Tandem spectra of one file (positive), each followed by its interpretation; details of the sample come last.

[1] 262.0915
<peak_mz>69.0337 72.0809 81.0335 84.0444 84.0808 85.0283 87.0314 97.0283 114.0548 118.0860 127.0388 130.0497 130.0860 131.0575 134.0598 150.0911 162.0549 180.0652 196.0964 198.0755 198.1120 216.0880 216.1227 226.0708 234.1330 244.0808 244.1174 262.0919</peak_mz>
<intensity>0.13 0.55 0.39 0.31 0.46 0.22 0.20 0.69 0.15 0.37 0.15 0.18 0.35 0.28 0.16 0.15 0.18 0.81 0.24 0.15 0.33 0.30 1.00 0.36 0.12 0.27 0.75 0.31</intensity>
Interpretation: Composition C10H16NO7+; not identified further. RT 19 s.
Fragment ions: 69.0337 C4H5O+; 72.0809 C4H10N+; 81.0335 C5H5O+; 84.0444 C4H6NO+; 84.0808 C5H10N+; 85.0283 C4H5O2+; 97.0283 C5H5O2+; 114.0548 C5H8NO2+; 118.0860 C5H12NO2+; 127.0388 C6H7O3+; 130.0497 C5H8NO3+; 130.0860 C6H12NO2+; 134.0598 C8H8NO+; 150.0911 C9H12NO+; 162.0549 C9H8NO2+; 180.0652 C9H10NO3+ (CH6O4 lost); 198.0755 C9H12NO4+ (CH2O2 + H2O lost); 226.0708 C10H12NO5+ (2 H2O lost); 244.0808 C10H14NO6+ (H2O lost); 262.0919 C10H16NO7+ precursor

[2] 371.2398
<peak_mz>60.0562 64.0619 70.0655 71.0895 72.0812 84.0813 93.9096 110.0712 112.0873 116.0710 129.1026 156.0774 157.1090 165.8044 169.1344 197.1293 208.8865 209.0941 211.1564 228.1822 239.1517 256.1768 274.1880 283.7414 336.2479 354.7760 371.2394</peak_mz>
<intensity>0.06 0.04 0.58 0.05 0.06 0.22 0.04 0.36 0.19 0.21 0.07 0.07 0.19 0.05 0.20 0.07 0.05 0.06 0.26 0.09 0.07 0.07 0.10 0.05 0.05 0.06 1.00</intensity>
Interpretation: Low-mass fragments fit 129.1026 C6H13N2O+, 116.0710 C5H10NO2+, 110.0712 C5H8N3+, 84.0813 C5H10N+, 72.0812 C4H10N+, 70.0655 C4H8N+. Commonly read as 110.0712 (histidine immonium), 84.0813 (lysine or pipecolate immonium), 70.0655 (proline immonium), though other structures fit. Formula candidates: C16H31N6O4+ (score 0.16, explains 84%). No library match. RT 26 s.

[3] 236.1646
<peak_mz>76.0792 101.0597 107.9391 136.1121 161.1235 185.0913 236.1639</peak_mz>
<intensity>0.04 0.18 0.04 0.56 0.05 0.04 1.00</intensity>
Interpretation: Ion formula probably C14H22NO2+. RT 148 s.
Fragment ions: 101.0597 C5H9O2+; 136.1121 C9H14N+; 236.1639 C14H22NO2+ precursor

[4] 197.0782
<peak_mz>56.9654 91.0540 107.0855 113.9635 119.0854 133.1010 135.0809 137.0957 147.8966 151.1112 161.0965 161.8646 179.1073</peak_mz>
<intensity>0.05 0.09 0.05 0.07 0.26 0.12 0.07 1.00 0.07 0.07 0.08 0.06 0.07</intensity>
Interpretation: Ion formula probably C8H14NaO4+. Another ion of the same compound would help confirm this. Some main peaks are unassigned, so the spectrum may be mixed. RT 165 s.

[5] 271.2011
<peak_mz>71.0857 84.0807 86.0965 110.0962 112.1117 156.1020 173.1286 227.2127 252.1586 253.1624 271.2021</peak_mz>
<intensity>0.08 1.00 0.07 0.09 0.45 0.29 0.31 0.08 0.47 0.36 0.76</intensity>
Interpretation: Likely formula C14H26N2O3 ([M+H]+, ion C14H27N2O3+). RT 187 s.
Fragment ions: 71.0857 C5H11+; 84.0807 C5H10N+; 86.0965 C5H12N+; 110.0962 C7H12N+; 112.1117 C7H14N+; 156.1020 C8H14NO2+; 173.1286 C8H17N2O2+ (C6H10O lost); 271.2021 C14H27N2O3+ precursor

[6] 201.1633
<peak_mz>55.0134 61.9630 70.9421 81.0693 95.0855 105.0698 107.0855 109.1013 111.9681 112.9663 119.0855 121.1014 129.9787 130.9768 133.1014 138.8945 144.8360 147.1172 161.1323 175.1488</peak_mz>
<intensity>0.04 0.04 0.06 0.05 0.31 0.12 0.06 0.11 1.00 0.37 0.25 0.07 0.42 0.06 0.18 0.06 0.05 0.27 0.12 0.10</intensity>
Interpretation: Composition C15H21+; not identified further. Some main peaks are unassigned, so the spectrum may be mixed. RT 479 s.

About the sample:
Species: Mus musculus
Instrument: Q Exactive
Preparation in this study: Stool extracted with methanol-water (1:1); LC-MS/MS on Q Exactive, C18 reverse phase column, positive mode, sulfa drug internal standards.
Treatment: BBS (control)
Material: stool
Method: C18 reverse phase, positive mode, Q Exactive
Latitude and longitude as deposited: 42.06 N, 87.67 W
Extract: methanol-water (1:1)
Time: necropsy
Strain: C57BL/6N
Sleep: sleep deprivation
Title: ONR Primary - Stool
Keywords: sleep, GNPS, ONR, Stool, Metabolomics
